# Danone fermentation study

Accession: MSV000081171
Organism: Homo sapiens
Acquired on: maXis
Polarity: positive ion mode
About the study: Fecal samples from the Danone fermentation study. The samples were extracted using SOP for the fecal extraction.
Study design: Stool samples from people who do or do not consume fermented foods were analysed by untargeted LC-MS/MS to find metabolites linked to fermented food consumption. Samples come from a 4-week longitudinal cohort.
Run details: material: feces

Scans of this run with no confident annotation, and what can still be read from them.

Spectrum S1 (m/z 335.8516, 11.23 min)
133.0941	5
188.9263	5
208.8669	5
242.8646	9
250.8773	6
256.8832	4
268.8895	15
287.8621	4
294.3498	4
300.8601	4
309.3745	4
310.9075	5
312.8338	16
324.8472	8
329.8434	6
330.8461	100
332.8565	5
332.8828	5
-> Reads as inorganic or metal-containing ion. (p = 0.65)

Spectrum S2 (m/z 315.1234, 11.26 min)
105.0349	10
118.9168	2
136.9309	2
149.0599	100 <C9H9O2+ (*CCOC(=O)c1ccccc1)>
150.0635	11
270.9314	4
290.8894	2
292.8737	3
294.1382	2
-> Likely Diethylene glycol dibenzoate, O=C(OCCOCCOC(=O)c1ccccc1)c1ccccc1 (C18H18O5, [M+H]+). A better scan would help confirm this. (p = 0.83).
Ranked candidates for C18H18O5 [M+H]+: 0.83 Diethylene glycol dibenzoate, O=C(OCCOCCOC(=O)c1ccccc1)c1ccccc1; 0.17 none of these

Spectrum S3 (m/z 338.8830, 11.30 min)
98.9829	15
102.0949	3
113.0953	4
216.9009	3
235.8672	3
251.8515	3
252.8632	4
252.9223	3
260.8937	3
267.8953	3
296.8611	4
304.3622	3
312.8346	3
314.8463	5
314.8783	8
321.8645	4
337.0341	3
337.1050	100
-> Reads as inorganic or metal-containing ion. (p = 0.65)

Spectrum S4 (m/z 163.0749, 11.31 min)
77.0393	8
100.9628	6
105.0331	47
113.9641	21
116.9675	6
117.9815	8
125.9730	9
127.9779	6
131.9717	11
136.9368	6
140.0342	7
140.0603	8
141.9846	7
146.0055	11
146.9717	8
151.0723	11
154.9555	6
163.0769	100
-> Small ions: 77.0393 C6H5+.

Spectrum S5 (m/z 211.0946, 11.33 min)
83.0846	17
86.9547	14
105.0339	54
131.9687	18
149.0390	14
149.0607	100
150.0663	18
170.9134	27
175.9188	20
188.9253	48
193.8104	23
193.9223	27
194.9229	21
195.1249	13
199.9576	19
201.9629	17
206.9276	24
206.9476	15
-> Best ion formula, uncertain: C9H16NaO4+. This spectrum alone may not be enough to confirm it. Much of the strong signal is not assigned to this ion.

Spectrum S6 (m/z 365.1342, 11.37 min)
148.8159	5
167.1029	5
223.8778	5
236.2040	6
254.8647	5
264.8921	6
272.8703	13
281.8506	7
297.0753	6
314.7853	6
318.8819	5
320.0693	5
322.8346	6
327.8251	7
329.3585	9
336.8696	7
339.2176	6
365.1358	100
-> Best ion formula, uncertain: C20H22NaO5+. This ion alone may not settle the call.

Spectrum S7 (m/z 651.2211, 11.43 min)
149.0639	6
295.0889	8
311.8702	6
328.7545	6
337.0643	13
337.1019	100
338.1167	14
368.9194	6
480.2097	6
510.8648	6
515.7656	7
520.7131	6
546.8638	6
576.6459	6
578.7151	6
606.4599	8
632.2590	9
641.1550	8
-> Best ion formula, uncertain: C36H36NaO10+. (p = 0.59)

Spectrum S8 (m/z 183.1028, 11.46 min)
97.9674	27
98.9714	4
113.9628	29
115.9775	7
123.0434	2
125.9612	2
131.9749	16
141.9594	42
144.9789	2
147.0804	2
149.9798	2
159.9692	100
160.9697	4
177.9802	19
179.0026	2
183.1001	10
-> Reads as inorganic or metal-containing ion. (p = 0.80)

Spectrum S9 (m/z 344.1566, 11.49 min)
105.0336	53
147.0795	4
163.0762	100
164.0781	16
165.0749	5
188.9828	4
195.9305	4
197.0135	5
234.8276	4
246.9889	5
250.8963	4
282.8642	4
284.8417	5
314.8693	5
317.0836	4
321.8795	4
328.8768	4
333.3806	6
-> [M+H]+ of C20H22O5; a weak lead is Di(propylene glycol) dibenzoate, CC(COCC(C)OC(=O)c1ccccc1)OC(=O)c1ccccc1 or something close to it. The selected precursor is its M+1 isotope peak. (p = 0.66)

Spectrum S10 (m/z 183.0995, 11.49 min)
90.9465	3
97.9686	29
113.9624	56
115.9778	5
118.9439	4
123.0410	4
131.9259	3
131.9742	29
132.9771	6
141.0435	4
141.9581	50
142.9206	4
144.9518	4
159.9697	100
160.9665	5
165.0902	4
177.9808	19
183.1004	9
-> Reads as inorganic or metal-containing ion. (p = 0.80)

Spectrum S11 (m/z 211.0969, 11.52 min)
77.0395	7 <C6H5+ (loss of C5H10O4)>
84.9596	7
93.0719	9
105.0325	42 <C7H5O+ (loss of C4H10O3)>
106.0362	8
133.1070	12
149.0595	100 <C9H9O2+ (loss of C2H6O2)>
150.0711	10
150.9320	12
160.9867	8
170.9140	12
183.9525	11
187.9389	8
188.9243	11
189.9249	8
193.9350	14
200.0170	7
206.9316	7
-> Best ion formula, uncertain: C11H15O4+. (p = 0.59).
Ranked candidates for C11H14O4 [M+H]+: 0.25 2-(2-Hydroxyethoxy)ethyl benzoate, O=C(OCCOCCO)c1ccccc1; 0.75 none of these

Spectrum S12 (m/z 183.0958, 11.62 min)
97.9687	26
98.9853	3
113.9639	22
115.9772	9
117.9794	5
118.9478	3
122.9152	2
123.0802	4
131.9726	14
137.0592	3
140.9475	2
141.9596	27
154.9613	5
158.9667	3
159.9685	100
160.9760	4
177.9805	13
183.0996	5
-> Reads as inorganic or metal-containing ion. (p = 0.80)

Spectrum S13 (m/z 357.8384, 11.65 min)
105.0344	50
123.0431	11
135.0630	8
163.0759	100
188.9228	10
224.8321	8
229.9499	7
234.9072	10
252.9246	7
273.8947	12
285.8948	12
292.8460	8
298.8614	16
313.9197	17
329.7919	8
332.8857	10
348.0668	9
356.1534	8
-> Reads as inorganic or metal-containing ion. (p = 0.65)

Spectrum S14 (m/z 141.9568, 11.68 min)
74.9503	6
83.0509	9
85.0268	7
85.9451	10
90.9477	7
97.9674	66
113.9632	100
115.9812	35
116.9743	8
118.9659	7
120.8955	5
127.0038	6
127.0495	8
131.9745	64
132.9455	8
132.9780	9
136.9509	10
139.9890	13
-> Reads as inorganic or metal-containing ion. (p = 0.80)

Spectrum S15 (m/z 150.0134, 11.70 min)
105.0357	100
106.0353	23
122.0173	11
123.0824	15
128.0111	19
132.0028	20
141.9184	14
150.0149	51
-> Precursor loses H2O to 132.0028, CO to 122.0173.

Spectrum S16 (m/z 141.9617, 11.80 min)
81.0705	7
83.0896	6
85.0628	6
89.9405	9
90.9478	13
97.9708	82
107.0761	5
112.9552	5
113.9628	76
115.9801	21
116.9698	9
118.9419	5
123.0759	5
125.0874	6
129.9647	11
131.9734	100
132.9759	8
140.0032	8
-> Reads as inorganic or metal-containing ion. (p = 0.80)

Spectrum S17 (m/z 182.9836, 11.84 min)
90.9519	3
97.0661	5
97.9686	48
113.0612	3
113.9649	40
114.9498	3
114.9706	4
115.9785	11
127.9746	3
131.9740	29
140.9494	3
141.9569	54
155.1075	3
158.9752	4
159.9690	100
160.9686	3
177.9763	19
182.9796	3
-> Reads as inorganic or metal-containing ion. (p = 0.80)

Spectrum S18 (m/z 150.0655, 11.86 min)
89.0583	9
105.0319	100 <C5H3N3+•>
106.0398	14 <C5H4N3+ (loss of C2H4O)>
127.9739	7
129.0173	9
150.0624	52
-> Best ion formula, uncertain: C7H8N3O+. A better scan would help confirm this. (p = 0.77).
Ranked candidates for C7H7N3O [M+H]+: 0.13 N-diazenylbenzamide, N=NNC(=O)c1ccccc1; 0.87 none of these

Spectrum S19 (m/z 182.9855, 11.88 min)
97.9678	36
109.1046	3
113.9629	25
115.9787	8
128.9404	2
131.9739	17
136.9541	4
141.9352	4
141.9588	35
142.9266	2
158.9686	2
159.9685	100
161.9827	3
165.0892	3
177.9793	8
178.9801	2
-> Reads as inorganic or metal-containing ion. (p = 0.80)

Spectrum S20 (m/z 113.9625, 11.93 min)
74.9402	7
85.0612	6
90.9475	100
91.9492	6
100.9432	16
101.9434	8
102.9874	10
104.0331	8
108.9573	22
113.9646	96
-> Reads as inorganic or metal-containing ion. A better scan would help confirm this. (p = 0.67)

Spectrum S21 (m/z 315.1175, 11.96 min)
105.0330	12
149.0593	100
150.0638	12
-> Formula candidates: C13H19N2O7+ (59% of fragment height).

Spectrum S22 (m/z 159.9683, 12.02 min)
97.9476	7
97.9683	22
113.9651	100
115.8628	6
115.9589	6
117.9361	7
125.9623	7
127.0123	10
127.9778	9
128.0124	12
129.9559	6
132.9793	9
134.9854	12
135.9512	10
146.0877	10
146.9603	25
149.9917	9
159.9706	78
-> Reads as inorganic or metal-containing ion. (p = 0.65)

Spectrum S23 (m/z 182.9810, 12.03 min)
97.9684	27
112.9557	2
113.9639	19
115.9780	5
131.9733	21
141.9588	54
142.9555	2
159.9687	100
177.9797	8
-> Reads as inorganic or metal-containing ion. (p = 0.80)

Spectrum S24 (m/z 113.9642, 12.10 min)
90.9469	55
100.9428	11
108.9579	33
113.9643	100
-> Likely iron adduct ion: FeC2H4NO+. (p = 0.97)

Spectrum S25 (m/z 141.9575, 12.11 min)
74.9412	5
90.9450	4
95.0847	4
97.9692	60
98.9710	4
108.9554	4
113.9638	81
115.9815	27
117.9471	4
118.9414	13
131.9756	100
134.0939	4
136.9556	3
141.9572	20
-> Reads as inorganic or metal-containing ion. (p = 0.80)
